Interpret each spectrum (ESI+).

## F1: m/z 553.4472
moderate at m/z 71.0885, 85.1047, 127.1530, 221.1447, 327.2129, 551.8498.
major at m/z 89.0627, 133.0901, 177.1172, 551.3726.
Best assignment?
Best ion formula, uncertain: C28H61N2O8+. Another ion of the same compound would help confirm this. (p = 0.68). RT 7.3 min.
Peak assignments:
  327.2129 C13H31N2O7+

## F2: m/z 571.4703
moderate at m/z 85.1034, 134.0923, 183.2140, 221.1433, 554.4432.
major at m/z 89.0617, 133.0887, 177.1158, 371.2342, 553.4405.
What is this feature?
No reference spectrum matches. No confident formula. Small ions: 89.0617 C4H9O2+. Often a marker: 89.0617 (polyethylene glycol unit); isomers are possible. RT 7.4 min.

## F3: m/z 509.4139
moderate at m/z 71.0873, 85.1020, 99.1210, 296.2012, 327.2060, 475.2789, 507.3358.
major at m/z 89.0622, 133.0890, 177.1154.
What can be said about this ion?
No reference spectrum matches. No confident formula. Small ions: 85.1020 C6H13+, 71.0873 C5H11+. RT 7.4 min.

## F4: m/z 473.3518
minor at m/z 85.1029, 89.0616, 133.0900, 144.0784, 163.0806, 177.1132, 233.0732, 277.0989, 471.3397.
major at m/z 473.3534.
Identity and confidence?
Best ion formula, uncertain: C26H49O7+. This scan alone may not settle the call. RT 7.4 min.

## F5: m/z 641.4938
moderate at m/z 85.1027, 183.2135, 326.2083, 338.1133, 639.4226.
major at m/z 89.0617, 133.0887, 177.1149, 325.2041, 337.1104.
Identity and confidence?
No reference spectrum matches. No confident formula. Small ions: 89.0617 C4H9O2+, 85.1027 C6H13+. Often a marker: 89.0617 (polyethylene glycol unit); isomers are possible. RT 7.4 min.

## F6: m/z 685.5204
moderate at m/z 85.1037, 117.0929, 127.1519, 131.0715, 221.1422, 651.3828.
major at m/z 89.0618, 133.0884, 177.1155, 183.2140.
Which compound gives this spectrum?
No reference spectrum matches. No confident formula. Small ions: 117.0929 C6H13O2+, 89.0618 C4H9O2+. Often a marker: 89.0618 (polyethylene glycol unit); isomers are possible. RT 7.5 min.

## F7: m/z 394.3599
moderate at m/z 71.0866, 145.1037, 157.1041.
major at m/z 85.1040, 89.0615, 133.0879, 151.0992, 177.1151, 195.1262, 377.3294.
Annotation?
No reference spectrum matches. No confident formula. Small ions: 89.0615 C4H9O2+, 71.0866 C5H11+. Often a marker: 89.0615 (polyethylene glycol unit); isomers are possible. RT 7.5 min.

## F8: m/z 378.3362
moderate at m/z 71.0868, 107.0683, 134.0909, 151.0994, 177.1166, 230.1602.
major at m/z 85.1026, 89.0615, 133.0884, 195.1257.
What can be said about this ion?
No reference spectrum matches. No confident formula. Small ions: 89.0615 C4H9O2+, 85.1026 C6H13+, 71.0868 C5H11+. Often a marker: 89.0615 (polyethylene glycol unit); isomers are possible. RT 7.6 min.

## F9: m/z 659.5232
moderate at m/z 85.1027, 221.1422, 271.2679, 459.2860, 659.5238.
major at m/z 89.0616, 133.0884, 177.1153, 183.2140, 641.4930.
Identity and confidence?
Best ion formula, uncertain: C39H72NaO6+. This spectrum alone may not be enough to confirm it. Some main peaks are unassigned, so the spectrum may be mixed. RT 7.6 min.

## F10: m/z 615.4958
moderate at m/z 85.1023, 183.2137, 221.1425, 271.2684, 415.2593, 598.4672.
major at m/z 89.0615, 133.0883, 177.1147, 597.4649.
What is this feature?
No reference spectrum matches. Ranked ion formulas (unconfirmed): C34H67N2O7+ (77% of fragment height). Small ions: 89.0615 C4H9O2+, 85.1023 C6H13+. Often a marker: 89.0615 (polyethylene glycol unit); isomers are possible. RT 7.6 min.

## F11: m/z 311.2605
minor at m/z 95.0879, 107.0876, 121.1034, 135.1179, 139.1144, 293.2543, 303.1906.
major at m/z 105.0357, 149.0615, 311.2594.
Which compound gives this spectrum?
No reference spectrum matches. Ranked ion formulas (unconfirmed): C19H35O3+ (44% of fragment height). RT 7.7 min.

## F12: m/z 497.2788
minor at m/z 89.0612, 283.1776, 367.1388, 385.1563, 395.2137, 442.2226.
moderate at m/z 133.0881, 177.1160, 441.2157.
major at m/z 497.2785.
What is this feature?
Best ion formula, uncertain: C24H42NaO9+. This scan alone may not settle the call. RT 7.7 min.

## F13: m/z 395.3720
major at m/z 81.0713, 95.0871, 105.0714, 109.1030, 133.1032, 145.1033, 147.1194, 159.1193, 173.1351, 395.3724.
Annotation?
Best ion formula, uncertain: C29H47+. Class: Steroids and steroid derivatives. This scan alone may not settle the call. (p = 0.89). RT 7.8 min.
Peak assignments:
  395.3724 precursor
  145.1033 C11H13+
  133.1032 C10H13+
  109.1030 C8H13+
  105.0714 C8H9+
  95.0871 C7H11+
  81.0713 C6H9+

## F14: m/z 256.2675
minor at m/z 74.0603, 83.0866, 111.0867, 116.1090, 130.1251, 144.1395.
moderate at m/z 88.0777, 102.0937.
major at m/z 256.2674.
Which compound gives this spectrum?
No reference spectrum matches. No confident formula. Small ions: 116.1090 C6H14NO+, 88.0777 C4H10NO+, 83.0866 C6H11+. RT 7.8 min.

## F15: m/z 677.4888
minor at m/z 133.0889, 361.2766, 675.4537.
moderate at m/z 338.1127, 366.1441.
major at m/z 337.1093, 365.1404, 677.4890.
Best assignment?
Best ion formula, uncertain: C34H70NaO11+. Another ion of the same compound would help confirm this. RT 7.8 min.

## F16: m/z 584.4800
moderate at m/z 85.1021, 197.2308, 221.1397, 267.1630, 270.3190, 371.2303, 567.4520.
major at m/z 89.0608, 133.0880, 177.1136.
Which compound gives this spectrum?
Best ion formula, uncertain: C30H66NO9+. This scan alone may not settle the call. (p = 0.71). RT 7.9 min.
Possible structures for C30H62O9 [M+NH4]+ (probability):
  CCCCCCCCCCCCCCOCCOCCOCCOCCOCCOCCOCCOCCO, p=37%
  not listed, p=63%
Peak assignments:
  567.4520 C30H63O9+
  371.2303 C16H35O9+
  270.3190 C18H40N+
  221.1397 C10H21O5+
  177.1136 C8H17O4+
  133.0880 C6H13O3+
  89.0608 C4H9O2+
  85.1021 C6H13+

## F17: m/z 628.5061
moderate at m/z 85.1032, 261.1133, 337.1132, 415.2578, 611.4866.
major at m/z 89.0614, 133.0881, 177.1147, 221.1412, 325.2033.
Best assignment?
Best ion formula, uncertain: C32H70NO10+. This scan alone may not settle the call. (p = 0.73). RT 7.9 min.
Peak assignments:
  415.2578 C18H39O10+
  325.2033 C18H29O5+
  89.0614 C4H9O2+
  85.1032 C6H13+

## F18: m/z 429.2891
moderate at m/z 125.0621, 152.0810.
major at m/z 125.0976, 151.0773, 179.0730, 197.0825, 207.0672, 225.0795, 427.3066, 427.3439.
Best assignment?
Best ion formula, uncertain: C23H41O7+. This scan alone may not settle the call. Some main peaks are unassigned, so the spectrum may be mixed. RT 7.9 min.

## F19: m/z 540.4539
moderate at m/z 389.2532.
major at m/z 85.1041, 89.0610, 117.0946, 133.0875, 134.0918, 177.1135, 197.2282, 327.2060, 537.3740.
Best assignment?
Tentatively CCCCCCCCCCCCCCOCCOCCOCCOCCOCCOCCOCCO or a related isomer (C28H58O8, [M+NH4]+). This scan alone may not settle the call. (p = 0.59). RT 7.9 min.
Possible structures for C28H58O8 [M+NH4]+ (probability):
  CCCCCCCCCCCCCCOCCOCCOCCOCCOCCOCCOCCO, p=59%
  not listed, p=41%
Peak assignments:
  197.2282 C14H29+

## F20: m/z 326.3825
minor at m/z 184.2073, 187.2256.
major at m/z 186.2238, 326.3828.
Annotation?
Tentatively Didecyl-dimethylammonium, CCCCCCCCCC[N+](C)(C)CCCCCCCCCC or a related isomer (C22H48N, [M]+). Class: Organonitrogen compounds. This scan alone may not settle the call. (p = 0.65). RT 7.9 min.
Possible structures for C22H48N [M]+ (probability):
  Didecyl-dimethylammonium, CCCCCCCCCC[N+](C)(C)CCCCCCCCCC, p=65%
  not listed, p=35%
Peak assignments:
  186.2238 C12H28N+
  184.2073 C12H26N+

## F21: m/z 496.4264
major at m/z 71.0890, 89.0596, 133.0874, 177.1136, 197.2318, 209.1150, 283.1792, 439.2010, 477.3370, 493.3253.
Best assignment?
Best ion formula, uncertain: C26H58NO7+. This scan alone may not settle the call. RT 7.9 min.

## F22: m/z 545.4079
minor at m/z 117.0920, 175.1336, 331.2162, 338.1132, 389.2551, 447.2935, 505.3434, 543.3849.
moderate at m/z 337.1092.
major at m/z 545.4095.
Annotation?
Best ion formula, uncertain: C28H58NaO8+. Another ion of the same compound would help confirm this. RT 7.9 min.

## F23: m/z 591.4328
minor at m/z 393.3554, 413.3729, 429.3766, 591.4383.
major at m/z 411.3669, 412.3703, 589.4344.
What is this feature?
Best ion formula, uncertain: C35H59O7+. This scan alone may not settle the call. (p = 0.71). RT 8.0 min.
Possible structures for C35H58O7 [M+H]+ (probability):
  CCC(CCC(C)C1CCC2C3C(=O)C=C4CC(OC5OC(CO)C(O)C(O)C5O)CCC4(C)C3CCC12C)C(C)C, p=30%
  not listed, p=70%
Peak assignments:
  429.3766 C29H49O2+
  411.3669 C29H47O+

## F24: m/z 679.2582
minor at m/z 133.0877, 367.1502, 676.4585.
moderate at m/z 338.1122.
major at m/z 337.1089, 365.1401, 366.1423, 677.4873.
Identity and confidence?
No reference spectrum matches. Ranked ion formulas (unconfirmed): C33H43O15+ (79% of fragment height); C31H44NaO15+ (79% of fragment height). RT 8.0 min.

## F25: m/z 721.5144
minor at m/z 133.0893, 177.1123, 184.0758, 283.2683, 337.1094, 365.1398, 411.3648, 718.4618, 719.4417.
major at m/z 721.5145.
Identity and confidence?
Best ion formula, uncertain: C36H74NaO12+. Another ion of the same compound would help confirm this. RT 8.0 min.

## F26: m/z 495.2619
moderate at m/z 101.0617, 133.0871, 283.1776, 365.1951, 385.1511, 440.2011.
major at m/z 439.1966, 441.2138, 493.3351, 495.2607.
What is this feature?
Best ion formula, uncertain: C30H40O4P+. This scan alone may not settle the call. RT 8.1 min.

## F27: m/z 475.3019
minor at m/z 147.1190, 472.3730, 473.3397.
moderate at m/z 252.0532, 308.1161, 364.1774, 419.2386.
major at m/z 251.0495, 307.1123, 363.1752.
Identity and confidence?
Likely formula C28H43O4P ([M+H]+, ion C28H44O4P+). (p = 0.90). RT 8.2 min.
Possible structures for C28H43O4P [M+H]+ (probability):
  bis(2,4-ditert-butylphenyl) hydrogen phosphate, CC(C)(C)c1ccc(OP(=O)(O)Oc2ccc(C(C)(C)C)cc2C(C)(C)C)c(C(C)(C)C)c1, p=30%
  bis(2,6-ditert-butylphenyl) hydrogen phosphate, CC(C)(C)c1cccc(C(C)(C)C)c1OP(=O)(O)Oc1c(C(C)(C)C)cccc1C(C)(C)C, p=7%
  CC(C)(C)CC(C)(C)c1ccc(OP(=O)(O)Oc2ccc(C(C)(C)CC(C)(C)C)cc2)cc1, p=4%
  bis(3,5-ditert-butylphenyl) hydrogen phosphate, CC(C)(C)c1cc(OP(=O)(O)Oc2cc(C(C)(C)C)cc(C(C)(C)C)c2)cc(C(C)(C)C)c1, p=3%
  not listed, p=56%
Peak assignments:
  419.2386 C24H36O4P+
  363.1752 C20H28O4P+
  307.1123 C16H20O4P+

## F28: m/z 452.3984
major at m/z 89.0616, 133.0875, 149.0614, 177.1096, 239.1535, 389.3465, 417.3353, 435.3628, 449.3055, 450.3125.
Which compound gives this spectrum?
The ion is C24H54NO6+. This scan alone may not settle the call. Some main peaks are unassigned, so the spectrum may be mixed. RT 8.2 min.

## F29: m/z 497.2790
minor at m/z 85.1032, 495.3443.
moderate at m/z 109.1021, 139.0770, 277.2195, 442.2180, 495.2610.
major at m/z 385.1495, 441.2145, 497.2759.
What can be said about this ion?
[M+Na]+ of C28H43O4P; best candidate, uncertain: bis(2,4-ditert-butylphenyl) hydrogen phosphate, CC(C)(C)c1ccc(OP(=O)(O)Oc2ccc(C(C)(C)C)cc2C(C)(C)C)c(C(C)(C)C)c1. Class: Organic phosphoric acids and derivatives. Another ion of the same compound would help confirm this. (p = 0.54). RT 8.2 min.
Peak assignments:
  497.2759 precursor
  441.2145 C24H35NaO4P+
  109.1021 C8H13+
  85.1032 C6H13+

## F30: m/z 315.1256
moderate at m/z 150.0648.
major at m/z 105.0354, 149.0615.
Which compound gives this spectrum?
Likely Diethylene glycol dibenzoate, O=C(OCCOCCOC(=O)c1ccccc1)c1ccccc1 or a close isomer (C18H18O5, [M+H]+). (p = 0.89). RT 8.2 min.
Possible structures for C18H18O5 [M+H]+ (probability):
  Diethylene glycol dibenzoate, O=C(OCCOCCOC(=O)c1ccccc1)c1ccccc1, p=45%
  not listed, p=55%
Peak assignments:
  149.0615 C9H9O2+
  105.0354 C7H5O+

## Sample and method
Source: Homo sapiens
Instrument: maXis
Preparation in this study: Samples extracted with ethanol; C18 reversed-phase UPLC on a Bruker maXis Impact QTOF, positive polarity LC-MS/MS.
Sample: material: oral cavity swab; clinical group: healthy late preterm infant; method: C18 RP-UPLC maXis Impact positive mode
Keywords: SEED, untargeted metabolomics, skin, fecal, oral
